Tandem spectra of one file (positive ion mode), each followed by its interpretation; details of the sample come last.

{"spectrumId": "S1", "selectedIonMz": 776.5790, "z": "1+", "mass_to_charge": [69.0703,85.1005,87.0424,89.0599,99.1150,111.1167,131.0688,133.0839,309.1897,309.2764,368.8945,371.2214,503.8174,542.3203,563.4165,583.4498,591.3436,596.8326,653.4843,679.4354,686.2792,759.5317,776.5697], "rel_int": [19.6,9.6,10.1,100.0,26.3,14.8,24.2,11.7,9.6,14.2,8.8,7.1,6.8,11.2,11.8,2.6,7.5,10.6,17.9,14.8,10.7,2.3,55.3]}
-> Main product ions: 89.0599 C4H9O2+, 69.0703 C5H9+. [M+NH4]+ of C38H78O14; a weak lead is CCCCCCCCCCCCOCCOCCOCCOCCOCCOCCOCCOCCOCCOCCOCCOCCOCCO or something close to it. Eluted at 3.3 min.

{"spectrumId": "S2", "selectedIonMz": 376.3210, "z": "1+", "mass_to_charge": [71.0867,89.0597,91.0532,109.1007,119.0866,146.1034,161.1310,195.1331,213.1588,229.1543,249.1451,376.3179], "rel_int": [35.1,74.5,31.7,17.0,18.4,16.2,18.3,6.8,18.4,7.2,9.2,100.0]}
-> By mass alone: 109.1007 C8H13+, 89.0597 C4H9O2+. No formula scored well. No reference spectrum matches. Eluted at 3.5 min.

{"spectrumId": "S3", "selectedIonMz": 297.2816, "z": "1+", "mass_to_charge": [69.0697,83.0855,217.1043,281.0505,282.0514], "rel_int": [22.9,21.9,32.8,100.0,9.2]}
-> By mass alone: 83.0855 C6H11+, 69.0697 C5H9+. No formula scored well. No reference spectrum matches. Eluted at 4.5 min.

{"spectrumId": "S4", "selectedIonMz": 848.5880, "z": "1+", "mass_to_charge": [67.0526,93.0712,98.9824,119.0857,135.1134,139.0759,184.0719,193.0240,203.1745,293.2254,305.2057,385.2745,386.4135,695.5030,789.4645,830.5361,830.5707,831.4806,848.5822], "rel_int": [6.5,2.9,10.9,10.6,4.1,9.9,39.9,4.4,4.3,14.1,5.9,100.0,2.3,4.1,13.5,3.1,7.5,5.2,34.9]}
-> Assigned ions: 385.2745 C25H37O3+, 184.0719 C5H15NO4P+, 119.0857 C9H11+. Likely the lipid PS O-42:7 (C48H82NO9P, [M+H]+). Eluted at 5.0 min.

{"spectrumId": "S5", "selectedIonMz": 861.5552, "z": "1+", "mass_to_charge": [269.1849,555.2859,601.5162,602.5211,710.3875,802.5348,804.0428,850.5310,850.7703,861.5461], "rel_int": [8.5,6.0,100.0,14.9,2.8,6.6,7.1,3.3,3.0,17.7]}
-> Ion C45H82O13P+, likely [M+H]+ of C45H81O13P; structure open. Class: Glycerophospholipids. Eluted at 5.7 min.

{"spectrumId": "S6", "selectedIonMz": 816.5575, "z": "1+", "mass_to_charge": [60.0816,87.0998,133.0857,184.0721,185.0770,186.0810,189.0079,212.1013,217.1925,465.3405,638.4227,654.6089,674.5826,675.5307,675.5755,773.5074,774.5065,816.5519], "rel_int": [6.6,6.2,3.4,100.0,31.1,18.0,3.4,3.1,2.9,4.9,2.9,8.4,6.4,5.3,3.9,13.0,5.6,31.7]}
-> Ion formula probably C47H79NO8P+. This scan alone may not settle the call. Eluted at 6.8 min.

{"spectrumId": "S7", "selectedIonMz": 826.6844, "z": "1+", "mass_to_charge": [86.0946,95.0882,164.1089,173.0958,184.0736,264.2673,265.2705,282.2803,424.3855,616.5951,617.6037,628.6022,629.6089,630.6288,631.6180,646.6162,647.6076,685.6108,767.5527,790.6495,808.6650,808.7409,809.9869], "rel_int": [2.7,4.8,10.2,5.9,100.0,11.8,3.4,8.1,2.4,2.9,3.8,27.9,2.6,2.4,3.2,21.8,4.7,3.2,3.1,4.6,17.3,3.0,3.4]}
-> Losses from the precursor: H2O to 808.6650, C6H12O6 to 646.6162. No formula scored well. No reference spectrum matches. Eluted at 7.0 min.

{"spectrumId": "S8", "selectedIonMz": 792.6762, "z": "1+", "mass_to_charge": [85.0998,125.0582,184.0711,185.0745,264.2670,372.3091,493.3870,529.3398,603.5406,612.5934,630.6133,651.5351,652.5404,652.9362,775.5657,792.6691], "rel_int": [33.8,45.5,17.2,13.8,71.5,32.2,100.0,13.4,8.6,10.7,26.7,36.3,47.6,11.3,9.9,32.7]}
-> Losses from the precursor: C6H10O5 to 630.6133. Fragment formulas: 612.5934 C38H78NO4+, 493.3870 C30H53O5+, 372.3091 C21H42NO4+, 264.2670 C18H34N+. Likely the lipid HexCer 42:2;O2 (C48H91NO8, [M+H-H2O]+). Eluted at 7.1 min.

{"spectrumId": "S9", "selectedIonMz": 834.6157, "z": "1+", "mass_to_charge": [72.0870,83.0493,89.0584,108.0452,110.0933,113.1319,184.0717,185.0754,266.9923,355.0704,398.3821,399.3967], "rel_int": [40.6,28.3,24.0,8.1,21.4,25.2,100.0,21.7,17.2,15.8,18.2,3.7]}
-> By mass alone: 113.1319 C8H17+, 108.0452 C6H6NO+, 83.0493 C5H7O+. No formula scored well. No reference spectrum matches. Eluted at 7.5 min.

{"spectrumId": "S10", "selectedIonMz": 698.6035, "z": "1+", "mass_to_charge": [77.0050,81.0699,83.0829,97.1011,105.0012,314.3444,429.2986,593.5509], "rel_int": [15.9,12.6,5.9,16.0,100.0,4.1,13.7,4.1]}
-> By mass alone: 97.1011 C7H13+, 81.0699 C6H9+. No formula scored well. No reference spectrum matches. Eluted at 9.5 min.

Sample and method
Instrument: 6560 Q-TOF LC/MS
Study design: Untargeted LC-HRMS lipidomics platform applied to zebrafish liver tissue.
This injection: run type: pooled QC
Title: Lipidomics of zebrafish liver tissues
